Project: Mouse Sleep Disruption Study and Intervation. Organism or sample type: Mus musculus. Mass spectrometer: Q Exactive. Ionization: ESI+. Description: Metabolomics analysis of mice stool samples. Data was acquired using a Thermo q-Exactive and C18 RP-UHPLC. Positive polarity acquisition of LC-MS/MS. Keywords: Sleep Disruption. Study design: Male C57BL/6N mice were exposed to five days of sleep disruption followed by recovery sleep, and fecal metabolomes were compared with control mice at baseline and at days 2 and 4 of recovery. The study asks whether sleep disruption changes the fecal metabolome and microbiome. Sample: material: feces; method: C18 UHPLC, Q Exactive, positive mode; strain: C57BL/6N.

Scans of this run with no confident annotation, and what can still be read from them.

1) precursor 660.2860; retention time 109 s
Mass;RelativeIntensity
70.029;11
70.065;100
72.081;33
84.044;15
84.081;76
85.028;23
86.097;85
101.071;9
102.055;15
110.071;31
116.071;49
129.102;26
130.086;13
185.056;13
By mass alone: 116.071 C5H10NO2+, 102.055 C4H8NO2+, 101.071 C4H9N2O+, 86.097 C5H12N+, 85.028 C4H5O2+, 84.081 C5H10N+, 84.044 C4H6NO+, 72.081 C4H10N+, 70.065 C4H8N+, 70.029 C3H4NO+.

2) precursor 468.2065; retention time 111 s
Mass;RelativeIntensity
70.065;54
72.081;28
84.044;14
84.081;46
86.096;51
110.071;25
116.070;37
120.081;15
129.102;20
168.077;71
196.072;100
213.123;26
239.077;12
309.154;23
Likely formula C20H29N5O8 ([M+H]+, ion C20H30N5O8+). Estimated probability 0.73.
Peak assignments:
70.065: C4H8N+
72.081: C4H10N+
84.044: C4H6NO+
84.081: C5H10N+
86.096: C5H12N+
110.071: C5H8N3+
116.070: C5H10NO2+
120.081: C8H10N+
129.102: C6H13N2O+
168.077: C7H10N3O2+
196.072: C8H10N3O3+
213.123: C10H17N2O3+

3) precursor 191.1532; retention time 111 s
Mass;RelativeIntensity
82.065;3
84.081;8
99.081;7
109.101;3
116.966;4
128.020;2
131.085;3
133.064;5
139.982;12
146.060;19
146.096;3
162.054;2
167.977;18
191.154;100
Precursor loses C2H7N to 146.096. By mass alone: 146.096 C10H12N+, 131.085 C10H11+, 109.101 C8H13+, 84.081 C5H10N+, 82.065 C5H8N+.
